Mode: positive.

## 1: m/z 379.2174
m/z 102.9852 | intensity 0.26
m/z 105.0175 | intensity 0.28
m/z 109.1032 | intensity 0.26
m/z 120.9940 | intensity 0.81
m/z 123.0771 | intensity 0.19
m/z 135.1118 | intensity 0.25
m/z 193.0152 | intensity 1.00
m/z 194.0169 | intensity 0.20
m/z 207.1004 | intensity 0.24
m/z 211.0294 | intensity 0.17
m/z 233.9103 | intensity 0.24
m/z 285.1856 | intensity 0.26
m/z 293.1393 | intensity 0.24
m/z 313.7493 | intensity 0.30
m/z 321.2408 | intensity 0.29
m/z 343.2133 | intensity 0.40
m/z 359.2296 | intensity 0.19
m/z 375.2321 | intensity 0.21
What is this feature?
Fragments with one fitting formula: 135.1118 C5H15N2O2+, 105.0175 C3H5O4+. RT = 6.5 min

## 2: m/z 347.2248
m/z 85.1007 | intensity 0.32 | ion C6H13+
m/z 99.1169 | intensity 0.20 | ion C7H15+
m/z 102.9848 | intensity 0.10 | ion C3H3O2S+
m/z 106.9977 | intensity 0.09
m/z 107.0163 | intensity 0.09 | ion C3H7O2S+
m/z 113.1319 | intensity 0.11 | ion C8H17+
m/z 120.9956 | intensity 1.00 | ion C3H5O3S+
m/z 127.1452 | intensity 0.15
m/z 161.0288 | intensity 0.81
m/z 161.0586 | intensity 0.09
m/z 169.1929 | intensity 0.33
m/z 170.1988 | intensity 0.10
m/z 179.0381 | intensity 0.26 | ion C6H11O4S+
m/z 241.2162 | intensity 0.42 | ion C15H29O2+
m/z 242.2166 | intensity 0.11
m/z 289.1967 | intensity 0.12
m/z 345.2407 | intensity 0.20
m/z 347.2238 | intensity 0.73 | ion C18H35O4S+ (precursor)
What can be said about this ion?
Ion formula probably C18H35O4S+. A better scan would help confirm this. Estimated probability 0.77. RT = 6.5 min.
Candidates for C18H34O4S [M+H]+, with the chance of each: CCC(CC)COC(=O)CCSCCC(=O)OCC(CC)CC, p=0.08; 3-[3-(10-methylundecoxy)-3-oxopropyl]sulfanylpropanoic acid, CC(C)CCCCCCCCCOC(=O)CCSCCC(=O)O, p=0.08; hexyl 3-(3-hexoxy-3-oxopropyl)sulfanylpropanoate, CCCCCCOC(=O)CCSCCC(=O)OCCCCCC, p=0.07; 3-(3-dodecoxy-3-oxopropyl)sulfanylpropanoic acid, CCCCCCCCCCCCOC(=O)CCSCCC(=O)O, p=0.03; something else, p=0.74

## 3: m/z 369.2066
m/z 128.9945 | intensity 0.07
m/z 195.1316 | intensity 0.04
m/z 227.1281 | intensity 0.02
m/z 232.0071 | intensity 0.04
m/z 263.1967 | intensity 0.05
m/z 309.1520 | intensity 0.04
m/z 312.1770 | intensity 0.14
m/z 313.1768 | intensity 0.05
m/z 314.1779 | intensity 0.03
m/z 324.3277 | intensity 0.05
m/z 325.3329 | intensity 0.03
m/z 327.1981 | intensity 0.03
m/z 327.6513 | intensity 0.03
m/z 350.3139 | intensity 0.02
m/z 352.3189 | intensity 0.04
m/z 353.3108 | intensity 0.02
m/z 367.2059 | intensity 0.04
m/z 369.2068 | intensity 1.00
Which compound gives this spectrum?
Ion formula probably C18H34NaO4S+. This ion alone may not settle the call. RT = 6.5 min

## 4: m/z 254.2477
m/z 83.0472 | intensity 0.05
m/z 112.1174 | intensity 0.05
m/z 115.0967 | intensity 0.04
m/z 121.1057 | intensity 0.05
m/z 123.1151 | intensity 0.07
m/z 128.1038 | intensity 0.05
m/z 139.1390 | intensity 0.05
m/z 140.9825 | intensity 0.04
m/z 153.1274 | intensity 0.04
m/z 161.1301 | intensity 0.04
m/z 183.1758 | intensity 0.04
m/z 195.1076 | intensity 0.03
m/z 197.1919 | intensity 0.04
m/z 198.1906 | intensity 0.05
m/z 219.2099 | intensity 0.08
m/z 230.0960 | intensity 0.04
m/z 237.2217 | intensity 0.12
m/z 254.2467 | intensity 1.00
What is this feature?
Ion formula C16H32NO+; adduct and structure open. RT = 6.5 min

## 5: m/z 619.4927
m/z 319.2248 | intensity 0.03
m/z 321.2401 | intensity 1.00 | ion C20H33O3+
m/z 322.2402 | intensity 0.16
m/z 323.2343 | intensity 0.03
m/z 331.9585 | intensity 0.04
Annotation?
Ion formula probably C38H67O6+. Estimated probability 0.81. RT = 6.6 min

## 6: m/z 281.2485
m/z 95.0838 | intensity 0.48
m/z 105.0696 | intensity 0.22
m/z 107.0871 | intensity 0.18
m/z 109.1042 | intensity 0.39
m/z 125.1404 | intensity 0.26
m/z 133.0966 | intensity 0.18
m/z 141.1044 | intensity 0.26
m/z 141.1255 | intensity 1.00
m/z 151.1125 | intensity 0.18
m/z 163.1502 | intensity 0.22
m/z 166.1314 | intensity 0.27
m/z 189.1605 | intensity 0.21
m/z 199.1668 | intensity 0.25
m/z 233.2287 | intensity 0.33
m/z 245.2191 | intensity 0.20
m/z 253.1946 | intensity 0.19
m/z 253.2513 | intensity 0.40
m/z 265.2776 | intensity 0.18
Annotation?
Ion formula probably C18H33O2+. Much of the strong signal is not assigned to this ion. RT = 6.6 min

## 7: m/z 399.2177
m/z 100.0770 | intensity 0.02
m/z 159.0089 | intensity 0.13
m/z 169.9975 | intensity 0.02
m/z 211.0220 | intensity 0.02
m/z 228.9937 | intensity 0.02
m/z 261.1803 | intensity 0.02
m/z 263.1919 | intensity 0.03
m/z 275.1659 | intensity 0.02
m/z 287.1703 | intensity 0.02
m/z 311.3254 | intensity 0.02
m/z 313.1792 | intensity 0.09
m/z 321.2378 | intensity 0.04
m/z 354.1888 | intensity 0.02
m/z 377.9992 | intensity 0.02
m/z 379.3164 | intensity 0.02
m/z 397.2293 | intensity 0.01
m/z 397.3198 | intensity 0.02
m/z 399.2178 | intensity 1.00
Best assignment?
Ion formula probably C24H31O5+. RT = 6.6 min

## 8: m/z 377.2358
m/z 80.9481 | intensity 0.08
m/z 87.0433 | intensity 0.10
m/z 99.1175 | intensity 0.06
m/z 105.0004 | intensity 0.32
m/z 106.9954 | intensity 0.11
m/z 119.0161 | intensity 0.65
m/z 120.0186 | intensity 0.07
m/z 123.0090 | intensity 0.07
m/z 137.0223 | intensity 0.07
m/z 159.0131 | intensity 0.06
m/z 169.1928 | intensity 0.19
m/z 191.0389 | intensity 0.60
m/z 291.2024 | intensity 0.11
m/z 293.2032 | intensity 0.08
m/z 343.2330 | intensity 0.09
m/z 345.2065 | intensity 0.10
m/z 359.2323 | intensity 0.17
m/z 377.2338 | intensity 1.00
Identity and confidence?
Ion formula probably C19H37O5S+. A better scan would help confirm this. RT = 6.6 min

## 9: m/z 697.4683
m/z 160.0131 | intensity 0.05
m/z 165.1013 | intensity 0.04
m/z 207.0971 | intensity 0.04
m/z 313.1817 | intensity 0.22 | ion C20H25O3+
m/z 314.1796 | intensity 0.05
m/z 321.2449 | intensity 0.04
m/z 378.2467 | intensity 0.04
m/z 387.1747 | intensity 0.03
m/z 399.2157 | intensity 1.00 | ion C24H31O5+
m/z 400.2169 | intensity 0.30
m/z 401.2315 | intensity 0.05 | ion C24H33O5+
m/z 402.2152 | intensity 0.04
m/z 407.2120 | intensity 0.04
m/z 478.2280 | intensity 0.04
m/z 581.1530 | intensity 0.03
m/z 660.9979 | intensity 0.03
m/z 694.4681 | intensity 0.05
Which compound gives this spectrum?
Ion formula probably C42H65O8+. A better scan would help confirm this. Estimated probability 0.77. RT = 6.6 min

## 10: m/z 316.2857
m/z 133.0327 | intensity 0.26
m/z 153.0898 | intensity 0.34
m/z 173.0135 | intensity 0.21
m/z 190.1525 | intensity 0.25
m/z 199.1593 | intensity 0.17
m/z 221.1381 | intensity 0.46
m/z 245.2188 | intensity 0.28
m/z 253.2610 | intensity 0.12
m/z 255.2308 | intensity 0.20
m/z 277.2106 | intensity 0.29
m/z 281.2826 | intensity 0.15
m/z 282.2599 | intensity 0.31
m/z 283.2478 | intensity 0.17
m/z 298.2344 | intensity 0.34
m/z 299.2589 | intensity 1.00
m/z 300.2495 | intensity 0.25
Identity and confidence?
Ion formula C18H38NO3+; adduct and structure open. Much of the strong signal is not assigned to this ion. RT = 6.6 min

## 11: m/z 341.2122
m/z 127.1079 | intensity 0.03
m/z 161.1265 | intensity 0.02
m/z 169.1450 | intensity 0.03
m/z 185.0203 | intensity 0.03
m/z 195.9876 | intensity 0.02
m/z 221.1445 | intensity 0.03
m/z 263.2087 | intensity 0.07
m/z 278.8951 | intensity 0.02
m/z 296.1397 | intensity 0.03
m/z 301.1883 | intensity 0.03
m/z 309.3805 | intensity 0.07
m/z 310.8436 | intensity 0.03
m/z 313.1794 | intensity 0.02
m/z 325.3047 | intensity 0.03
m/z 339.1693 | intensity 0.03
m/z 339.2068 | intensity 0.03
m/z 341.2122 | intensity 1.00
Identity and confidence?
Ion formula probably C22H29O3+. A better scan would help confirm this. RT = 6.6 min

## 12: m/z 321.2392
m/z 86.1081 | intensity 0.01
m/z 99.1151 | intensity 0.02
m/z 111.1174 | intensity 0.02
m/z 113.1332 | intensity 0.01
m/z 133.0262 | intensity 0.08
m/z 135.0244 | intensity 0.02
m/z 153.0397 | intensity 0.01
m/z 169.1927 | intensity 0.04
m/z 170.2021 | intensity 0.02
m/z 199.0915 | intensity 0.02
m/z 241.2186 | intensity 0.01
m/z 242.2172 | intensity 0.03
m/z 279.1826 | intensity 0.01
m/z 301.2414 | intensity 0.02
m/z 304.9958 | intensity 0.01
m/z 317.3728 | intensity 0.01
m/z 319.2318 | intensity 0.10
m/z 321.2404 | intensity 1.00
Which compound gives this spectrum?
Ion formula C18H34NaO3+; adduct and structure open. This ion alone may not settle the call. RT = 6.6 min

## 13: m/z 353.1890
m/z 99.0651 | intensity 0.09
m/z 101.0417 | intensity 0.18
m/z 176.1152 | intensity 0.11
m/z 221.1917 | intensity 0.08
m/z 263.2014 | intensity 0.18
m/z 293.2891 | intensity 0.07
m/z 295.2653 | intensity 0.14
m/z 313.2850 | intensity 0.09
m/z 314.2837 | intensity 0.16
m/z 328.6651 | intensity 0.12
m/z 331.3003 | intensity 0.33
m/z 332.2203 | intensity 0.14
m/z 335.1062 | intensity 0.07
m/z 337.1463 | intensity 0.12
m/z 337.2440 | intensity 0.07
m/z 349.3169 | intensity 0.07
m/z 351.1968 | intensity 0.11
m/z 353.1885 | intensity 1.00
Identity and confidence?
Ion formula probably C21H25N2O3+. A better scan would help confirm this. RT = 6.8 min

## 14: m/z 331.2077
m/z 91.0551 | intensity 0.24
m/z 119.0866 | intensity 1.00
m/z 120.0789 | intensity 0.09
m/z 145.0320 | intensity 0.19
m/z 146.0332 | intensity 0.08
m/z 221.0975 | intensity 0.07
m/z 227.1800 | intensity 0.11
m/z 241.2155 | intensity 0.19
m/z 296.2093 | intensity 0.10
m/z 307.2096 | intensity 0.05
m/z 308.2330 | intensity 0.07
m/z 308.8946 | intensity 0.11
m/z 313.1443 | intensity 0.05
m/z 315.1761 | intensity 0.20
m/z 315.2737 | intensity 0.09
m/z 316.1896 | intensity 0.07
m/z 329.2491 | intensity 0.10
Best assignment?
Fragments with one fitting formula: 119.0866 C9H11+, 91.0551 C7H7+. Commonly read as 91.0551 (benzyl or tropylium), though other structures fit. RT = 6.8 min

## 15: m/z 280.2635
m/z 86.0595 | intensity 0.03 | ion C4H8NO+
m/z 95.0853 | intensity 0.06 | ion C7H11+
m/z 97.0996 | intensity 0.03
m/z 109.0995 | intensity 0.05
m/z 121.1075 | intensity 0.04
m/z 123.1159 | intensity 0.05 | ion C9H15+
m/z 128.1078 | intensity 0.05 | ion C7H14NO+
m/z 141.1327 | intensity 0.03
m/z 153.1268 | intensity 0.04 | ion C10H17O+
m/z 156.1400 | intensity 0.03
m/z 163.1450 | intensity 0.03
m/z 170.1526 | intensity 0.03
m/z 184.1709 | intensity 0.04
m/z 198.1854 | intensity 0.04 | ion C12H24NO+
m/z 245.2279 | intensity 0.18 | ion C18H29+
m/z 263.2357 | intensity 0.47 | ion C18H31O+
m/z 264.2469 | intensity 0.05
m/z 280.2626 | intensity 1.00 | ion C18H34NO+ (precursor)
Annotation?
Tentatively the lipid FA 18:2 amide (C18H33NO, [M+H]+). Estimated probability 0.69. RT = 6.8 min

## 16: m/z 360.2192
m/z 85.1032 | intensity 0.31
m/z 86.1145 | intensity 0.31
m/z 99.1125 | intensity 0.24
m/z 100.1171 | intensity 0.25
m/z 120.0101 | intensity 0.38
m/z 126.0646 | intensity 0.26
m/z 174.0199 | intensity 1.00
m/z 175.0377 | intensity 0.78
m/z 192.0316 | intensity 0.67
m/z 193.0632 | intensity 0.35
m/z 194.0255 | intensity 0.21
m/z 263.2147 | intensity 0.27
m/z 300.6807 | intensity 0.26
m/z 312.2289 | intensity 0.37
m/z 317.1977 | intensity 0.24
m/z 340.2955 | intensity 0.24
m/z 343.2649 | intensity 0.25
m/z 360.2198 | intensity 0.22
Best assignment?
Ion formula probably C16H35NNaO4S+. This ion alone may not settle the call. RT = 6.8 min

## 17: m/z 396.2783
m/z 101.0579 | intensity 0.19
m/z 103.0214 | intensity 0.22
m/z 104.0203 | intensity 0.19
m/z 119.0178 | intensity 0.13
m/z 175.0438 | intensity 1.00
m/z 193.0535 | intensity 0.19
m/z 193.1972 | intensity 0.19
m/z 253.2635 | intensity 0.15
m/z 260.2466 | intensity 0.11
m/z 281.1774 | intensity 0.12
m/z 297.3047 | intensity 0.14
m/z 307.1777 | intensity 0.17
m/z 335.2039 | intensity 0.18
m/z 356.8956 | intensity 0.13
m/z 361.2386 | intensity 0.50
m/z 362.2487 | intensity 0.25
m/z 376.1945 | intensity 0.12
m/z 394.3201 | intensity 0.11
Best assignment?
Ranked ion formulas (unconfirmed): C19H42NO5S+ (39% of fragment height). Precursor loses H2O + NH3 to 361.2386, C8H13NO5 to 193.1972. RT = 6.8 min

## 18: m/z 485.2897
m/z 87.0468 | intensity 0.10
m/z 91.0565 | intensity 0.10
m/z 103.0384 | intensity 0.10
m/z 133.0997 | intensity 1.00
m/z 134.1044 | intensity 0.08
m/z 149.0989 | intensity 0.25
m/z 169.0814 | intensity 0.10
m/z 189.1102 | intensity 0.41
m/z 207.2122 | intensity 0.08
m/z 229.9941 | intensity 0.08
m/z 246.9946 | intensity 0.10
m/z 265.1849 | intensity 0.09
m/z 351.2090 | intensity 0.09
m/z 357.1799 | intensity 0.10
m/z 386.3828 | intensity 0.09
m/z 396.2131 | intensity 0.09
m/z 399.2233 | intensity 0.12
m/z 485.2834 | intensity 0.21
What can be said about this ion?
Ion formula probably C29H41O6+. A better scan would help confirm this. RT = 6.8 min

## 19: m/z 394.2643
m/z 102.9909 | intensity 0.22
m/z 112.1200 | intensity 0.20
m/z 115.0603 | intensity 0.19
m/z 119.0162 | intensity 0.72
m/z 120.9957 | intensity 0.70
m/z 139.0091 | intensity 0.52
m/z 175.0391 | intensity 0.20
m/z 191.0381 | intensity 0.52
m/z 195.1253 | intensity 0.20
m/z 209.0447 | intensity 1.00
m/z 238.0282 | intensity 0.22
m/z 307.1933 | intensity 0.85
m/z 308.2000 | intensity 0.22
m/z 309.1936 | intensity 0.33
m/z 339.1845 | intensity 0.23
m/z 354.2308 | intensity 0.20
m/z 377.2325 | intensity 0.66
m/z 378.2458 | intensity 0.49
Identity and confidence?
Ranked ion formulas (unconfirmed): C19H40NO5S+ (66% of fragment height). RT = 6.9 min

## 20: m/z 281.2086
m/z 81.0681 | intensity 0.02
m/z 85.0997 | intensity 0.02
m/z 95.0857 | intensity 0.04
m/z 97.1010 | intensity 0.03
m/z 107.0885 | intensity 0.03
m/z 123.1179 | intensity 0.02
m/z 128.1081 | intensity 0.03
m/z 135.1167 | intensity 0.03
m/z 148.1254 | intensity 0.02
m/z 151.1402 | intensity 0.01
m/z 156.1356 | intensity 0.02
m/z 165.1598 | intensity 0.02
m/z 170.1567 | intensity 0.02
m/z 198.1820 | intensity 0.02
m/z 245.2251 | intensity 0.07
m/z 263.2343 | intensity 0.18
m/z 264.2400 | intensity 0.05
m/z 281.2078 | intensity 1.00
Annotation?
Ion formula probably C15H30NaO3+. This ion alone may not settle the call. RT = 6.9 min

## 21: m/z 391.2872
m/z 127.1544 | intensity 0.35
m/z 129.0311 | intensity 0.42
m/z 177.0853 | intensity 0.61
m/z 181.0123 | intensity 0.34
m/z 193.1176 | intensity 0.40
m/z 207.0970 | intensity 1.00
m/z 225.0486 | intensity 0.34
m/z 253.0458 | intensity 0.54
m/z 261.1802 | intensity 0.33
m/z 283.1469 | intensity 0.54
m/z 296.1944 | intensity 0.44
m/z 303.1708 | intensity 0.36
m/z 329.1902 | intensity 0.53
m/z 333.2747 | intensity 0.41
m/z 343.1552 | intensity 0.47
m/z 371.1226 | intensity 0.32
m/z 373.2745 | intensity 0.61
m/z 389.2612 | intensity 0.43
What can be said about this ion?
Precursor loses H2O to 373.2745. RT = 6.9 min

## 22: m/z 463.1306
m/z 120.9976 | intensity 0.13
m/z 186.1124 | intensity 0.10 | ion C9H16NO3+
m/z 207.0348 | intensity 0.23
m/z 208.0919 | intensity 0.12
m/z 223.0626 | intensity 1.00
m/z 224.0600 | intensity 0.26
m/z 225.0392 | intensity 0.28
m/z 281.0468 | intensity 0.37 | ion C11H12F3O3S+
m/z 283.0330 | intensity 0.11
m/z 285.0066 | intensity 0.13
m/z 297.0794 | intensity 0.12
m/z 297.0999 | intensity 0.11
m/z 299.0581 | intensity 0.27
m/z 355.0682 | intensity 0.12 | ion C19H10F3N2O2+
m/z 371.1016 | intensity 0.26
m/z 380.2286 | intensity 0.12
m/z 429.1028 | intensity 0.11 | ion C23H18F3NO2S+•
m/z 461.3165 | intensity 0.15
What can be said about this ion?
Ion formula probably C23H22F3N2O3S+. Estimated probability 0.78. RT = 6.9 min

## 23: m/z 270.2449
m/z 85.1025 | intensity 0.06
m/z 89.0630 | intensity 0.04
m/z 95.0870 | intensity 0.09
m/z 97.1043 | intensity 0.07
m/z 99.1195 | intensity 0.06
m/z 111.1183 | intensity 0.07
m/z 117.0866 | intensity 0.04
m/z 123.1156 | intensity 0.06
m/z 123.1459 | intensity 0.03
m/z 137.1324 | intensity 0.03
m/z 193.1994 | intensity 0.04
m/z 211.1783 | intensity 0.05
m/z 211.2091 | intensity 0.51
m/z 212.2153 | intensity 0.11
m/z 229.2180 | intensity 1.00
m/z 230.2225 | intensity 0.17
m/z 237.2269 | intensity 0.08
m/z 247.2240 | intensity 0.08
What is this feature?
Ion formula C16H32NO2+; adduct and structure open. A better scan would help confirm this. RT = 6.9 min

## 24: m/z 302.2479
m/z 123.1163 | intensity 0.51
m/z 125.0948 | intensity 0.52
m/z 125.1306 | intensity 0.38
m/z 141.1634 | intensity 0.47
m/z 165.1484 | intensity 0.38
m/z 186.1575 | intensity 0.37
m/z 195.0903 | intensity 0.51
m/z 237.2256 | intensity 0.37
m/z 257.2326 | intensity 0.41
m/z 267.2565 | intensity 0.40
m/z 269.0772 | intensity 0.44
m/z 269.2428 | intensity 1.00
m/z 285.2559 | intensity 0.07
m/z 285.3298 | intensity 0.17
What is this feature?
Fragments with one fitting formula: 141.1634 C10H21+, 123.1163 C9H15+. RT = 6.9 min

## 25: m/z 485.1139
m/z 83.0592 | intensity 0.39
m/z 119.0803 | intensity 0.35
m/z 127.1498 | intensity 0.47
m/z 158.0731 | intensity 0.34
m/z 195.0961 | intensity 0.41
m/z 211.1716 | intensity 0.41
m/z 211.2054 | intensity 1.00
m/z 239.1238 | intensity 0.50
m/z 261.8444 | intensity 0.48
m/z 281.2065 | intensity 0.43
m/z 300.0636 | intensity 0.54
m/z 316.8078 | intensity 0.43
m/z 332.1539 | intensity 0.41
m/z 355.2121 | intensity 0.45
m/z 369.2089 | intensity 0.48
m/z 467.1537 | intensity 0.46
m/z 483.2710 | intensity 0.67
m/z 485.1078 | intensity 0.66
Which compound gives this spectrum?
Ion formula probably C23H21F3N2NaO3S+. This ion alone may not settle the call. RT = 6.9 min

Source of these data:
Sample origin: Homo sapiens
MS platform: maXis
Study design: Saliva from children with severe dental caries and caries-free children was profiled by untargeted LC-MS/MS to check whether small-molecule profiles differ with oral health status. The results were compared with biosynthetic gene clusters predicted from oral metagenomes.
Run details: method: C18 reverse phase, ESI positive, maXis; clinical group: healthy, caries free; material: saliva; dentition stage: Mixed; extract: methanol-water (4:1)
Dataset: Children Saliva
Keywords: Saliva Childhood Caries Health
